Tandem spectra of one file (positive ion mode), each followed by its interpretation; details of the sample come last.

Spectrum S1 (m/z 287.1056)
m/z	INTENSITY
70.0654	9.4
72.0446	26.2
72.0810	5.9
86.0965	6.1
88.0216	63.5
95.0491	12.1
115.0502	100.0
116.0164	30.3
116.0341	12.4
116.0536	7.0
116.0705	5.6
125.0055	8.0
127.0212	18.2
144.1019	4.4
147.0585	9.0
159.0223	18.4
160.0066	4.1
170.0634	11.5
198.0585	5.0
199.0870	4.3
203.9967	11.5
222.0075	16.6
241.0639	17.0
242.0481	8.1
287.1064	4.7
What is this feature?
Tentative composition C12H19N2O4S+. Confidence 0.65. Retention time: 0.6 min.
Peak assignments: 70.0654: C4H8N+ | 72.0446: C3H6NO+ | 72.0810: C4H10N+ | 86.0965: C5H12N+ | 88.0216: C3H6NS+ | 95.0491: C6H7O+ | 115.0502: C4H7N2O2+ | 116.0164: C4H6NOS+ | 116.0341: C4H6NO3+ | 116.0705: C5H10NO2+ | 125.0055: C6H5OS+ | 127.0212: C6H7OS+ | 144.1019: C7H14NO2+ | 147.0585: C5H11N2OS+ | 159.0223: C5H7N2O2S+ | 160.0066: C5H6NO3S+ | 170.0634: C8H12NOS+ | 198.0585: C9H12NO2S+ loss of C3H7NO2 | 199.0870: C12H11N2O+ loss of H8O3S | 241.0639: C10H13N2O3S+ loss of C2H6O | 242.0481: C10H12NO4S+ loss of C2H7N | 287.1064: C12H19N2O4S+ precursor

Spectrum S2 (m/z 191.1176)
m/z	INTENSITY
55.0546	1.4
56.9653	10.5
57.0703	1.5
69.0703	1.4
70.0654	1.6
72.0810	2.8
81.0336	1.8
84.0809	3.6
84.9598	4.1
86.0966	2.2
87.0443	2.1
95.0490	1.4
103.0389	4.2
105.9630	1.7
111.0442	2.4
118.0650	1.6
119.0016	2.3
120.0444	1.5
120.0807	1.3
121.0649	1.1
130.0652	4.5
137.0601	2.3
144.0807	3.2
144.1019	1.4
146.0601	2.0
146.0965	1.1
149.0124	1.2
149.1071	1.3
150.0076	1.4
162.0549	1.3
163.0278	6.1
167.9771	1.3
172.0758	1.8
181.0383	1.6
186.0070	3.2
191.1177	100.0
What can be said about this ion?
Tentative composition C11H15N2O+. A better scan would help confirm this. Retention time: 0.9 min.

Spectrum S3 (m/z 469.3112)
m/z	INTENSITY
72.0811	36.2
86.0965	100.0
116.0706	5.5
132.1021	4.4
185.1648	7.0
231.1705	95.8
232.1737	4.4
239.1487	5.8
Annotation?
Fragments with one fitting formula: 116.0706 C5H10NO2+, 86.0965 C5H12N+, 72.0811 C4H10N+. Tentative formulas, best first: C21H45N2O9+ (89% of fragment height). Retention time: 0.8 min.

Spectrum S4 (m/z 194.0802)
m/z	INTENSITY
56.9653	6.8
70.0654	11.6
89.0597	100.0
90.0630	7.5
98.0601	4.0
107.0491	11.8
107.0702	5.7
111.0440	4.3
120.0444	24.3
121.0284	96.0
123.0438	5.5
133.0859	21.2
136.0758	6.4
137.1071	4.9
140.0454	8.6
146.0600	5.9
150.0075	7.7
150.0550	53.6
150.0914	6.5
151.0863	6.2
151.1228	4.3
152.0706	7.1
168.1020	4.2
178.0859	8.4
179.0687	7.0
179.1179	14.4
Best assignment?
Tentative composition C10H12NO3+. A better scan would help confirm this. Confidence 0.69. Retention time: 0.7 min.
Peak assignments: 70.0654: C4H8N+ | 89.0597: C4H9O2+ | 98.0601: C5H8NO+ loss of C5H4O2 | 107.0491: C7H7O+ loss of C3H5NO2 | 111.0440: C6H7O2+ loss of C4H5NO | 120.0444: C7H6NO+ loss of C3H6O2 | 121.0284: C7H5O2+ loss of C3H7NO | 123.0438: C7H7O2+ loss of C3H5NO | 136.0758: C8H10NO+ loss of C2H2O2 | 146.0600: C9H8NO+ loss of CH4O2 | 150.0550: C8H8NO2+ loss of C2H4O | 150.0914: C9H12NO+ loss of CO2 | 152.0706: C8H10NO2+ loss of C2H2O

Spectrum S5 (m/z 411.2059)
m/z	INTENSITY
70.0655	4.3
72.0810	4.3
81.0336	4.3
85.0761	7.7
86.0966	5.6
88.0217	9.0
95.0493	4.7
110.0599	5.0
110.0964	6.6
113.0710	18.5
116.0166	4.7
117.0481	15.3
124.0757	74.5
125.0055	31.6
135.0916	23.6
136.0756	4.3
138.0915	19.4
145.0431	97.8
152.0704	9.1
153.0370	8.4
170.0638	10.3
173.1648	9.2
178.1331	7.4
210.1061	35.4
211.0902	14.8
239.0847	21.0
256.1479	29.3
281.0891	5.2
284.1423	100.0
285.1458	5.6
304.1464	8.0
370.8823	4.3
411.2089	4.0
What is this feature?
Fragments with one fitting formula: 138.0915 C8H12NO+, 135.0916 C8H11N2+, 124.0757 C7H10NO+, 113.0710 C5H9N2O+, 110.0964 C7H12N+, 86.0966 C5H12N+, 85.0761 C4H9N2+. Tentative formulas, best first: C19H31N4O4S+ (100% of fragment height). Retention time: 0.7 min.

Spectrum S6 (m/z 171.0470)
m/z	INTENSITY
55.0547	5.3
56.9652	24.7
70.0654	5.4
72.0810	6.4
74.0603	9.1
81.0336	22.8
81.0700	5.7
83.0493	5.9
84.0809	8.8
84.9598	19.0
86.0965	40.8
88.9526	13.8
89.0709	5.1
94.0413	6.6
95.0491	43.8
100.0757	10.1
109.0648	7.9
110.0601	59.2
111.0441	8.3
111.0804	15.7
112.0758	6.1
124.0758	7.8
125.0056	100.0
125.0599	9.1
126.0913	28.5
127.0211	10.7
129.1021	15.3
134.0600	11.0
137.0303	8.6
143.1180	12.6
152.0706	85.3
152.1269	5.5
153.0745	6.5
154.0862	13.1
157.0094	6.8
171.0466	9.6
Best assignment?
Losses from the precursor: C2H6O to 125.0056. Fragments with one fitting formula: 125.0599 C7H9O2+, 111.0441 C6H7O2+, 83.0493 C5H7O+, 81.0700 C6H9+, 81.0336 C5H5O+, 55.0547 C4H7+. Retention time: 0.6 min.

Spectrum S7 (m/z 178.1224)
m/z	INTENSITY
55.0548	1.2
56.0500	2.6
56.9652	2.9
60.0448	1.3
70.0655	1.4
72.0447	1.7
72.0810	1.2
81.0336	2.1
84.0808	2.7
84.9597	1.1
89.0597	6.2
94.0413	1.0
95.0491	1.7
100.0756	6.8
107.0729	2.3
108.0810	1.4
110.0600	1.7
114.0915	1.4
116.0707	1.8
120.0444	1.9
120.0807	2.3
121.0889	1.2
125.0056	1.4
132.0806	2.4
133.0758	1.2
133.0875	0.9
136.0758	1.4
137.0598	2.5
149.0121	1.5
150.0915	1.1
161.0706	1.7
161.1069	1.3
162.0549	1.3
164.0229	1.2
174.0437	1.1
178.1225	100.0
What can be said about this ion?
C11H16NO+; most likely C11H15NO as [M+H]+. No structure assigned. Confidence 0.82. Retention time: 0.5 min.
Peak assignments: 55.0548: C4H7+ | 56.0500: C3H6N+ | 60.0448: C2H6NO+ | 70.0655: C4H8N+ | 72.0447: C3H6NO+ | 72.0810: C4H10N+ | 81.0336: C5H5O+ loss of C6H11N | 84.0808: C5H10N+ loss of C6H6O | 94.0413: C6H6O+• | 95.0491: C6H7O+ loss of C5H9N | 100.0756: C5H10NO+ loss of C6H6 | 107.0729: C7H9N+• | 108.0810: C7H10N+ loss of C4H6O | 110.0600: C6H8NO+ loss of C5H8 | 114.0915: C6H12NO+ loss of C5H4 | 120.0444: C7H6NO+ loss of C4H10 | 120.0807: C8H10N+ loss of C3H6O | 121.0889: C8H11N+• | 132.0806: C9H10N+ loss of C2H6O | 136.0758: C8H10NO+ loss of C3H6 | 150.0915: C9H12NO+ loss of C2H4 | 178.1225: C11H16NO+ precursor

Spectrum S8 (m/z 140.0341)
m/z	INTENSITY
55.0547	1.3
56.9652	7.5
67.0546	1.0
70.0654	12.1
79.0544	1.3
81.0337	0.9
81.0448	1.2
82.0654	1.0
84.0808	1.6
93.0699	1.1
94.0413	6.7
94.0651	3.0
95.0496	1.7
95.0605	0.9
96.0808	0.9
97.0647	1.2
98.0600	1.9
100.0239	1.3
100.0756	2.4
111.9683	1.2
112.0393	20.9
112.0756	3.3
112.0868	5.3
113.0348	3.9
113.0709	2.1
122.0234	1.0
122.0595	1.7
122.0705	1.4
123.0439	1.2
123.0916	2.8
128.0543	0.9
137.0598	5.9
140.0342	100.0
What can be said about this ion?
Composition C6H6NO3+; not identified further. Retention time: 0.5 min.

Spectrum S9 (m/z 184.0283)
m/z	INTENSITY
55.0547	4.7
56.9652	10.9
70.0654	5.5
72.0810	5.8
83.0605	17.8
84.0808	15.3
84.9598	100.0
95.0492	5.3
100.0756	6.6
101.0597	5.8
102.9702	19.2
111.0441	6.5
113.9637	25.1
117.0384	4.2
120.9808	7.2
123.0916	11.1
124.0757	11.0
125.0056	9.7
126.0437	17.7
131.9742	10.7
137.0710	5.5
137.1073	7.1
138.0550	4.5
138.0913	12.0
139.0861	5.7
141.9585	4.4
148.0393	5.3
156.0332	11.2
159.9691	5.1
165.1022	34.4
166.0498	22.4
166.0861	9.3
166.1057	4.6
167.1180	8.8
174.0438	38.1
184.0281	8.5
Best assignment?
Likely inorganic or metal-containing ion. A better scan would help confirm this. Confidence 0.78. Retention time: 0.5 min.

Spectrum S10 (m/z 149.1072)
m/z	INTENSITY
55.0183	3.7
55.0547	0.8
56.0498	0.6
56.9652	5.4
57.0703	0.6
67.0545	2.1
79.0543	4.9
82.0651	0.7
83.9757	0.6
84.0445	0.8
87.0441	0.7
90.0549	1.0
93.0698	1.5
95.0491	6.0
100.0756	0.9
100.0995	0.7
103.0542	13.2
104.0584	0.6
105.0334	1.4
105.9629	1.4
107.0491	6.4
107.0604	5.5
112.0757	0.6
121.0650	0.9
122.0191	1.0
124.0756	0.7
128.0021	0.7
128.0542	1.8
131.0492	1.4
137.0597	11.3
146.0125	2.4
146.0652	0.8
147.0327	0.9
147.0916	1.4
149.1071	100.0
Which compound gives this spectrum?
C9H13N2+; most likely C9H12N2 as [M+H]+. No structure assigned. Retention time: 0.5 min.

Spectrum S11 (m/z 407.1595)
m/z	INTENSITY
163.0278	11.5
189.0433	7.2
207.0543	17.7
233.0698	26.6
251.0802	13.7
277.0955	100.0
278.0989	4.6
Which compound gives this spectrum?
Tentative formulas, best first: C15H27N4O7S+ (95% of fragment height). Retention time: 0.7 min.

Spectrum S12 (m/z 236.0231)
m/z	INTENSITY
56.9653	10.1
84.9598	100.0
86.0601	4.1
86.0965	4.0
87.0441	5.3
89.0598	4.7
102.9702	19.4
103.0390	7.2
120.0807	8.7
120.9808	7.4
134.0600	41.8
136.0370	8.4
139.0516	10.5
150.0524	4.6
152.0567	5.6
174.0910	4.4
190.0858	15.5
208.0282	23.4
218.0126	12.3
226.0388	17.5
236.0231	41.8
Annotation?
Losses from the precursor: H2O to 218.0126, CO to 208.0282. Fragments with one fitting formula: 103.0390 C4H7O3+, 87.0441 C4H7O2+. Retention time: 0.6 min.

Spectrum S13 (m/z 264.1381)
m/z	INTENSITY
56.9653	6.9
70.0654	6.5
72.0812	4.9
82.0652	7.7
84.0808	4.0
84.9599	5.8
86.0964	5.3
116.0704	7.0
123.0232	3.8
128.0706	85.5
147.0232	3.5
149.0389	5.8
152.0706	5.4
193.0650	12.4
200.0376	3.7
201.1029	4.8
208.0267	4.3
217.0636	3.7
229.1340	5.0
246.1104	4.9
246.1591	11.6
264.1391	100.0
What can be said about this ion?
Fragments with one fitting formula: 128.0706 C6H10NO2+, 116.0704 C5H10NO2+, 86.0964 C5H12N+, 82.0652 C5H8N+, 72.0812 C4H10N+, 70.0654 C4H8N+. Retention time: 0.7 min.

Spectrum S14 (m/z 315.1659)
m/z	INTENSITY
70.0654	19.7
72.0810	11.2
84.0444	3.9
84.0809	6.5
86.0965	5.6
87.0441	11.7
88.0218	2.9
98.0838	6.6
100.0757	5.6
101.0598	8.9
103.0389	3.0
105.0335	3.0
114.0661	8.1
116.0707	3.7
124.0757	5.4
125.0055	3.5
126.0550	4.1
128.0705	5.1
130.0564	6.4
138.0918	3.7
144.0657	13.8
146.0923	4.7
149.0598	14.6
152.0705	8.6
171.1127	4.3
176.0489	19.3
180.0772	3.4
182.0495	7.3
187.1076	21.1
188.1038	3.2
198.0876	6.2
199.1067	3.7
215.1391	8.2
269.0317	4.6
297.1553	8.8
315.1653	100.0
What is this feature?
Tentative composition C13H23N4O5+. This spectrum alone may not be enough to confirm it. Confidence 0.73. Retention time: 0.6 min.
Peak assignments: 70.0654: C4H8N+ | 72.0810: C4H10N+ | 84.0444: C4H6NO+ | 84.0809: C5H10N+ | 86.0965: C5H12N+ | 87.0441: C4H7O2+ | 100.0757: C5H10NO+ | 101.0598: C5H9O2+ | 103.0389: C4H7O3+ | 105.0335: C7H5O+ | 114.0661: C4H8N3O+ | 116.0707: C5H10NO2+ | 124.0757: C7H10NO+ | 126.0550: C6H8NO2+ | 128.0705: C6H10NO2+ | 138.0918: C8H12NO+ | 144.0657: C6H10NO3+ | 146.0923: C5H12N3O2+ | 149.0598: C9H9O2+ | 152.0705: C8H10NO2+ | 171.1127: C8H15N2O2+ | 180.0772: C8H10N3O2+ | 187.1076: C8H15N2O3+ | 188.1038: C7H14N3O3+ | 198.0876: C8H12N3O3+ | 199.1067: C9H15N2O3+ | 215.1391: C10H19N2O3+ | 297.1553: C13H21N4O4+ loss of H2O | 315.1653: C13H23N4O5+ precursor

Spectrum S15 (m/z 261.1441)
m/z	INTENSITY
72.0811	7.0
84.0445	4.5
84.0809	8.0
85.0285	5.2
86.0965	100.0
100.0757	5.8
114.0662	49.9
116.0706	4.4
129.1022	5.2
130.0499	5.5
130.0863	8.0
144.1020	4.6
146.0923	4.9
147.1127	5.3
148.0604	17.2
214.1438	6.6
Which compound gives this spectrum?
[M+H]+ of C11H20N2O5; a weak lead is Leu-Glu, CC(C)CC(N)C(=O)NC(CCC(=O)O)C(=O)O or something close to it. Confidence 0.70. Retention time: 0.4 min.
Possible structures for C11H20N2O5 [M+H]+ (probability): 0.16 Isoleucylglutamate, CCC(C)C(N)C(=O)NC(CCC(=O)O)C(=O)O | 0.08 Leu-Glu, CC(C)CC(N)C(=O)NC(CCC(=O)O)C(=O)O | 0.76 something else
Peak assignments: 72.0811: C4H10N+ | 84.0445: C4H6NO+ | 84.0809: C5H10N+ | 85.0285: C4H5O2+ | 86.0965: C5H12N+ | 100.0757: C5H10NO+ | 129.1022: C6H13N2O+ | 130.0499: C5H8NO3+ | 130.0863: C6H12NO2+ | 144.1020: C7H14NO2+ | 147.1127: C6H15N2O2+ | 148.0604: C5H10NO4+

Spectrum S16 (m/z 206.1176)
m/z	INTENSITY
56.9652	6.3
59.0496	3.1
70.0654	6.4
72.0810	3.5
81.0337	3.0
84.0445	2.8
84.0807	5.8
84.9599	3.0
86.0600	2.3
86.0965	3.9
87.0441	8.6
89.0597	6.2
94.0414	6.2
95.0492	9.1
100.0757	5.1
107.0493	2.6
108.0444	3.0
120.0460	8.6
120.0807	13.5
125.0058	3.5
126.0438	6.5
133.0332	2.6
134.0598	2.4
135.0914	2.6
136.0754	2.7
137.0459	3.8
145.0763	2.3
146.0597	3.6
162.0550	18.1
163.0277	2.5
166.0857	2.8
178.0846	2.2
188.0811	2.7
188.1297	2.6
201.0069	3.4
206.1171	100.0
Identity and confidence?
Tentative composition C12H16NO2+. Confidence 0.86. Retention time: 0.5 min.
Peak assignments: 59.0496: C3H7O+ | 70.0654: C4H8N+ | 72.0810: C4H10N+ | 81.0337: C5H5O+ | 84.0445: C4H6NO+ | 84.0807: C5H10N+ | 86.0600: C4H8NO+ | 86.0965: C5H12N+ | 87.0441: C4H7O2+ | 94.0414: C6H6O+• | 95.0492: C6H7O+ | 100.0757: C5H10NO+ | 107.0493: C7H7O+ loss of C5H9NO | 108.0444: C6H6NO+ loss of C6H10O | 120.0807: C8H10N+ loss of C4H6O2 | 134.0598: C8H8NO+ loss of C4H8O | 136.0754: C8H10NO+ loss of C4H6O | 146.0597: C9H8NO+ loss of C3H8O | 162.0550: C9H8NO2+ loss of C3H8 | 166.0857: C9H12NO2+ loss of C3H4 | 206.1171: C12H16NO2+ precursor

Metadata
Source: Homo sapiens
Acquired on: Q Exactive
Study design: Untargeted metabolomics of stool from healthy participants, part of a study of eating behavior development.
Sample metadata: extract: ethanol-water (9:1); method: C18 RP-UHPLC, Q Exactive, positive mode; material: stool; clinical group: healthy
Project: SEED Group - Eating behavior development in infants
